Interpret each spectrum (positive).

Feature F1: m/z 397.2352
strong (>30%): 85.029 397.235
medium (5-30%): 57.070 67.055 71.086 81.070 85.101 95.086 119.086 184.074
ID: Candidate ion formulas, none certain: C18H38O7P+ 0.59; C23H34NaO4+ 0.10. The first would be C18H37O7P as [M+H]+. Under C18H38O7P+: fragments: 119.086 C9H11+, 95.086 C7H11+, 85.101 C6H13+, 85.029 C4H5O2+, 81.070 C6H9+, 71.086 C5H11+, 67.055 C5H7+, 57.070 C4H9+. RT 6.7 min.

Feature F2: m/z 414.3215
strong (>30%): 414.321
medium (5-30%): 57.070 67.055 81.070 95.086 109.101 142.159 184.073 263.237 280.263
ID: Candidate ion formulas, none certain: C23H44NO5+ 0.77. The first would be C23H43NO5 as [M+H]+. Under C23H44NO5+: peaks explained: 280.263 C18H34NO+, 263.237 C18H31O+, 142.159 C9H20N+, 109.101 C8H13+, 95.086 C7H11+, 81.070 C6H9+, 67.055 C5H7+, 57.070 C4H9+. RT 6.8 min.

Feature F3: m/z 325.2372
strong (>30%): 293.211 [C18H29O3+ (CH4O lost)]
medium (5-30%): 71.086 [C5H11+] 95.085 [C7H11+] 97.101 [C7H13+] 99.081 [C6H11O+] 107.086 [C8H11+] 125.096 [C8H13O+] 275.202 [C18H27O2+ (CH6O2 lost)] 294.215 307.227 [C19H31O3+ (H2O lost)]
ID: Tentatively the lipid FA 18:3;O2 methyl ester (C19H32O4, [M+H]+). RT 6.8 min.

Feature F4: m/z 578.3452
strong (>30%): 87.044 [C4H7O2+] 115.039 [C5H7O3+] 189.076 [C8H13O5+] 292.299 [C20H38N+] 390.277 [C20H41NO4P+ (C8H12O5 lost)]
medium (5-30%): 71.049 [C4H7O+] 81.070 [C6H9+] 95.086 [C7H11+] 215.092 [C10H15O5+] 437.325
ID: Tentative composition C28H53NO9P+. RT 6.6 min.

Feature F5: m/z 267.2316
strong (>30%): 57.070 [C4H9+] 71.086 [C5H11+ (C12H20O2 lost)] 81.070 [C6H9+ (C11H22O2 lost)] 83.086 [C6H11+ (C11H20O2 lost)] 95.086 [C7H11+ (C10H20O2 lost)] 109.101 [C8H13+ (C9H18O2 lost)] 202.896 220.906
medium (5-30%): 97.101 [C7H13+ (C10H18O2 lost)] 217.195 [C16H25+ (CH6O2 lost)]
ID: Tentative composition C17H31O2+. RT 6.8 min.

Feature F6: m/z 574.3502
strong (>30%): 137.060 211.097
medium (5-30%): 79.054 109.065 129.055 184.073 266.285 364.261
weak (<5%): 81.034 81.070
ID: Candidate ion formulas, none certain: C29H53NO8P+ 0.71; C34H49NNaO5+ 0.08. The first would be C29H52NO8P as [M+H]+. Under C29H53NO8P+: main product ions: 364.261 C18H39NO4P+, 266.285 C18H36N+, 211.097 C11H15O4+, 184.073 C5H15NO4P+, 137.060 C8H9O2+, 129.055 C6H9O3+, 109.065 C7H9O+, 81.034 C5H5O+, 79.054 C6H7+. RT 6.7 min.

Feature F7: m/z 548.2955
strong (>30%): 85.029 [C4H5O2+] 120.966 159.065 [C7H11O4+] 207.999 [C3H8NNaO6P+] 341.305 [C21H41O3+] 390.277 [C20H41NO4P+ (C4H7NaO5 lost)] 443.254 [C21H41NaO6P+ (C3H7NO3 lost)] 461.263 [C21H43NaO7P+ (C3H5NO2 lost)]
medium (5-30%): 154.086 [C8H12NO2+] 548.300 [C24H48NNaO9P+ precursor]
ID: Probably LPS 18:0, C24H48NO9P, as [M+Na]+. RT 6.8 min.

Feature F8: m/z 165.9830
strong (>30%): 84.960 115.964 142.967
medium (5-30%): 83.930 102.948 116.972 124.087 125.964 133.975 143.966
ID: Reads as inorganic or metal-containing ion. RT 6.8 min.

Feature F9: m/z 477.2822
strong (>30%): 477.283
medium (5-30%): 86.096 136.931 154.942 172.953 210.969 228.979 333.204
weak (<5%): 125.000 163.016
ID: Fragments with one fitting formula: 86.096 C5H12N+. Possible markers: 86.096 (leucine or isoleucine immonium). RT 6.8 min.

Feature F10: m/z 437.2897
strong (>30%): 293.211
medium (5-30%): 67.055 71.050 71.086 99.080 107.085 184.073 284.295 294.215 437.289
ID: Candidate ion formulas, none certain: C25H41O6+ 0.76. Under C25H41O6+: peaks explained: 293.211 C18H29O3+, 107.085 C8H11+, 99.080 C6H11O+, 71.086 C5H11+, 71.050 C4H7O+, 67.055 C5H7+. RT 6.8 min.

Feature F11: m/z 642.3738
strong (>30%): 86.097 [C5H12N+] 146.982 [C2H5NaO4P+] 459.308 583.303
medium (5-30%): 71.049 [C4H7O+] 99.044 [C5H7O2+] 121.102 [C9H13+] 184.074 439.742 460.316 [C22H48NNaO5P+ (C9H10O4 lost)]
ID: Tentative composition C31H58NNaO9P+. RT 6.8 min.

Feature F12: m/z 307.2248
strong (>30%): 307.225 [C17H32NaO3+ precursor]
medium (5-30%): 67.055 [C5H7+] 81.070 [C6H9+] 93.070 [C7H9+] 95.085 [C7H11+] 151.112 [C10H15O+ (C7H17NaO2 lost)] 220.907
weak (<5%): 109.101 [C8H13+ (C9H19NaO3 lost)] 123.081 [C8H11O+ (C9H21NaO2 lost)] 179.144 [C12H19O+ (C5H13NaO2 lost)]
ID: Tentative composition C17H32NaO3+. This ion alone may not settle the call. RT 6.8 min.

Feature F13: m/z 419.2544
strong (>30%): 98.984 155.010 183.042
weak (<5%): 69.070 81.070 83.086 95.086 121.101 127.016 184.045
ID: Candidate ion formulas, none certain: C21H40O6P+ 0.28; C19H41NaO6P+ 0.11. RT 6.7 min.

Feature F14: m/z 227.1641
strong (>30%): 67.055 [C5H7+ (C8H16O3 lost)] 81.070 [C6H9+ (C7H14O3 lost)] 93.070 [C7H9+ (C6H14O3 lost)] 107.086 [C8H11+ (C5H12O3 lost)] 135.117 [C10H15+ (C3H8O3 lost)] 149.133 [C11H17+ (C2H6O3 lost)] 159.117 [C12H15+ (CH8O3 lost)]
medium (5-30%): 83.086 [C6H11+ (C7H12O3 lost)] 95.085 [C7H11+ (C6H12O3 lost)] 121.101 [C9H13+ (C4H10O3 lost)]
ID: Likely formula C13H22O3 ([M+H]+, ion C13H23O3+). Likely class: Fatty Acyls. RT 6.6 min.

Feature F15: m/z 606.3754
strong (>30%): 143.070 [C7H11O3+] 184.074 [C5H15NO4P+] 217.107 [C10H17O5+]
medium (5-30%): 69.070 [C5H9+] 104.107 [C5H14NO+] 125.060 [C7H9O2+] 161.081 [C7H13O4+] 268.004 322.014 390.277 [C20H41NO4P+]
ID: Tentative composition C30H57NO9P+. Likely class: Glycerophospholipids. A better scan would help confirm this. RT 6.8 min.

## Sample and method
Source: Mus musculus
MS platform: Q Exactive
Preparation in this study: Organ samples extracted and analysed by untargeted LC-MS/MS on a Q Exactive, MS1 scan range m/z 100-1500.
Material: lung
Sex: female
Study: ABX 3D Mouse Plates 22-28
